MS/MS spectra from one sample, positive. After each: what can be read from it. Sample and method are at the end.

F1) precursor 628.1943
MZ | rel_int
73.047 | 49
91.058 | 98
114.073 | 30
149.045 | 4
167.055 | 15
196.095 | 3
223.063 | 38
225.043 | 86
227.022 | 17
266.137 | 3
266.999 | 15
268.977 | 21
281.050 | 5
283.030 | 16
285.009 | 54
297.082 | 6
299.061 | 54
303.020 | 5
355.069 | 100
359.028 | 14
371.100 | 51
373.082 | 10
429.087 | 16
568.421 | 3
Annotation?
Likely siloxane background ion. Retention time: 8.9 min.

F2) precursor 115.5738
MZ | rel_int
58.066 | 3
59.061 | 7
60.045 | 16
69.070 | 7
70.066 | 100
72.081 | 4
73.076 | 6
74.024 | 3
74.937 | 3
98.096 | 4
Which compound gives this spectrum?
Not annotated. Retention time: 8.8 min.

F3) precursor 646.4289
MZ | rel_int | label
57.071 | 2 | C4H9+
71.086 | 3 | C5H11+
81.071 | 1 | C6H9+
93.070 | 5 | C7H9+
105.070 | 2 | C8H9+
119.086 | 2 | C9H11+
121.101 | 10 | C9H13+
176.143 | 8 | C12H18N+
188.144 | 2 | C13H18N+
189.127 | 3 | C13H17O+
207.138 | 13 | C13H19O2+
216.100 | 5 | C11H15NNaO2+
216.138 | 3 | C14H18NO+
234.148 | 24 | C14H20NO2+
262.144 | 7 | C15H20NO3+
280.153 | 7 | 
282.320 | 2 | 
302.136 | 1 | C15H21NNaO4+
362.158 | 8 | C17H25NNaO6+
422.175 | 2 | 
447.265 | 1 | 
474.283 | 5 | C25H41NNaO6+ (C10H20O2 lost)
534.305 | 2 | C27H45NNaO8+ (C8H16 lost)
586.408 | 3 | C33H57NNaO6+ (C2H4O2 lost)
646.428 | 100 | C35H61NNaO8+ (precursor)
Identity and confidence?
Best ion formula, uncertain: C35H61NNaO8+. A better scan would help confirm this. Retention time: 9.0 min.

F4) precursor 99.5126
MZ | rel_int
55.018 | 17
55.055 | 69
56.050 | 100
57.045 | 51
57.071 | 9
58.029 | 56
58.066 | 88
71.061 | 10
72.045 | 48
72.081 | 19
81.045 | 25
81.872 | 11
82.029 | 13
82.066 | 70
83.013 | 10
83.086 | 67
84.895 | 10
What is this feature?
No annotation. Retention time: 9.0 min.

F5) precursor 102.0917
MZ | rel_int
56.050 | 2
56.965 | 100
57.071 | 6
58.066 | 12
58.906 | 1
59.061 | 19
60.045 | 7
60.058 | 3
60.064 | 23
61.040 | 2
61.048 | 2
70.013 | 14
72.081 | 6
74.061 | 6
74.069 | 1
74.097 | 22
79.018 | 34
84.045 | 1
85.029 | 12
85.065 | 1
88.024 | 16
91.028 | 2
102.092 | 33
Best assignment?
Composition C5H12NO+; not identified further. A better scan would help confirm this. Some main peaks are unassigned, so the spectrum may be mixed. Retention time: 8.9 min.

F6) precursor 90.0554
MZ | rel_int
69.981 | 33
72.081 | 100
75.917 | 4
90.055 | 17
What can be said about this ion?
Composition C3H8NO2+; not identified further. A better scan would help confirm this. Some main peaks are unassigned, so the spectrum may be mixed. Retention time: 8.9 min.

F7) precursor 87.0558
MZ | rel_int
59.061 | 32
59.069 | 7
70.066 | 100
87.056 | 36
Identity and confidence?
Composition C3H7N2O+; not identified further. A better scan would help confirm this. Retention time: 8.8 min.

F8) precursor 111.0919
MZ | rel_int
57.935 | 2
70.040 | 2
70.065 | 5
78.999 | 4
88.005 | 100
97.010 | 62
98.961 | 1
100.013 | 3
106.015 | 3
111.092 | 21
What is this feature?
Composition C6H11N2+; not identified further. A better scan would help confirm this. Some main peaks are unassigned, so the spectrum may be mixed. Retention time: 8.8 min.

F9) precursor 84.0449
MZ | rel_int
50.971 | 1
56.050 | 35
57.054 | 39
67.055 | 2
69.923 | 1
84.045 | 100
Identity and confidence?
Best ion formula, uncertain: C4H6NO+. The call may need more than this one scan. Retention time: 9.1 min.

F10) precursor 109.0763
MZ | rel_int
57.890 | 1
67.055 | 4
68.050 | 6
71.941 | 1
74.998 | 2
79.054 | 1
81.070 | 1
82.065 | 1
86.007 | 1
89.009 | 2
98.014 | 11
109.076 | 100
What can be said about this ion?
Composition C6H9N2+; not identified further. Retention time: 8.8 min.

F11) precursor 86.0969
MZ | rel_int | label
58.066 | 17 | C3H8N+ (C2H4 lost)
68.050 | 3 | 
69.034 | 6 | 
69.070 | 24 | C5H9+ (NH3 lost)
74.062 | 3 | 
86.097 | 100 | C5H12N+ (precursor)
What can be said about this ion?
Likely formula C5H11N ([M+H]+, ion C5H12N+). Retention time: 8.8 min.
Candidates for C5H11N [M+H]+, with the chance of each: Piperidine, C1CCNCC1, p=20%; 3-methylbutan-1-imine, CC(C)CC=N, p=10%; 2-methylbutan-1-imine, CCC(C)C=N, p=4%; something else, p=66%

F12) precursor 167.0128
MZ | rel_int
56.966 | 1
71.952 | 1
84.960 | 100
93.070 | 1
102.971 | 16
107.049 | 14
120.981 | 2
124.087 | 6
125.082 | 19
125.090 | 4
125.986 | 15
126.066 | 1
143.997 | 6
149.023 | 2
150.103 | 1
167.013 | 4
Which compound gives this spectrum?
Likely inorganic or metal-containing ion. Retention time: 9.0 min.

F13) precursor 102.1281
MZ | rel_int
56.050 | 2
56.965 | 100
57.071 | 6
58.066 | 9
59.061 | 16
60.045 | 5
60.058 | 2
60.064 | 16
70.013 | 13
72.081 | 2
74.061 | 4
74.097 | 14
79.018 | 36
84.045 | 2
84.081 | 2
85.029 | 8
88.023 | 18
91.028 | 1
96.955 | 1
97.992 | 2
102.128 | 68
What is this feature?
Composition C6H16N+; not identified further. A better scan would help confirm this. Some main peaks are unassigned, so the spectrum may be mixed. Retention time: 8.8 min.

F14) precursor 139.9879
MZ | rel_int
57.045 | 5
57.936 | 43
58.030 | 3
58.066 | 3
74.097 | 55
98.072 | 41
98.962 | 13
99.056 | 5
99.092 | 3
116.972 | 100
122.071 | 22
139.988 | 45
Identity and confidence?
No annotation. Retention time: 8.9 min.

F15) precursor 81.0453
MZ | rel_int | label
54.035 | 100 | C3H4N+ (HCN lost)
79.055 | 13 | 
81.045 | 98 | C4H5N2+ (precursor)
What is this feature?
Likely formula C4H4N2 ([M+H]+, ion C4H5N2+). A better scan would help confirm this. Retention time: 9.0 min.
Candidates for C4H4N2 [M+H]+, with the chance of each: Pyrazine, c1cnccn1, p=13%; Pyrimidine, c1cncnc1, p=13%; Pyridazine, c1ccnnc1, p=4%; something else, p=70%

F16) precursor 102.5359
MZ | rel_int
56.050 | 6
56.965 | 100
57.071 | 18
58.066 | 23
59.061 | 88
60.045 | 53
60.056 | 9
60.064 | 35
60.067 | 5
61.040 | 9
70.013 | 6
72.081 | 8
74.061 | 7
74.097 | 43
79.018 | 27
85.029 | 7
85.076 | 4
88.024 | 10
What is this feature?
Unassigned. Retention time: 9.0 min.

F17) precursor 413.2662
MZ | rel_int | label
62.974 | 1 | 
159.118 | 1 | C12H15+
189.016 | 2 | C8H6NaO4+
276.741 | 1 | 
301.141 | 11 | C16H22NaO4+ (C8H16 lost)
354.376 | 1 | 
413.266 | 100 | C24H38NaO4+ (precursor)
Identity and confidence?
[M+Na]+ of C24H38O4; a weak lead is Dioctyl Phthalate, CCCCCCCCOC(=O)c1ccccc1C(=O)OCCCCCCCC or something close to it. Class: Benzene and substituted derivatives. Retention time: 9.1 min.
Candidates for C24H38O4 [M+Na]+, with the chance of each: Dioctyl Phthalate, CCCCCCCCOC(=O)c1ccccc1C(=O)OCCCCCCCC, p=60%; Diisooctyl phthalate, CC(C)CCCCCOC(=O)c1ccccc1C(=O)OCCCCCC(C)C, p=20%; something else, p=20%

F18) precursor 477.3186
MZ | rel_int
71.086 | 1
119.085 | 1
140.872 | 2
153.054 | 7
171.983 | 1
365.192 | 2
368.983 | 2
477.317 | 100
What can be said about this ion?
By mass alone: 119.085 C9H11+, 71.086 C5H11+. Retention time: 9.0 min.

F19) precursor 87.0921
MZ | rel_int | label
59.061 | 9 | C2H7N2+ (C2H4 lost)
70.066 | 59 | C4H8N+ (NH3 lost)
72.107 | 4 | 
87.092 | 100 | C4H11N2+ (precursor)
Identity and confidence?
Likely formula C4H10N2 ([M+H]+, ion C4H11N2+). Retention time: 8.8 min.
Candidates for C4H10N2 [M+H]+, with the chance of each: 2-methylcyclopropane-1,1-diamine, CC1CC1(N)N, p=25%; 3-iminobutan-2-amine, CC(=N)C(C)N, p=11%; but-2-ene-2,3-diamine, CC(N)=C(C)N, p=4%; something else, p=60%

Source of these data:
MS platform: Q Exactive Plus
Sample metadata: extract: methanol/dichloromethane/ethyl acetate/acetonitrile 1:1:1:1; material: backyard soil; state: MO; setting: city: Blue Springs; method: C18 reverse phase, positive mode, Q Exactive Plus
Data set: Universtiy of Oklahoma USA soils 2019
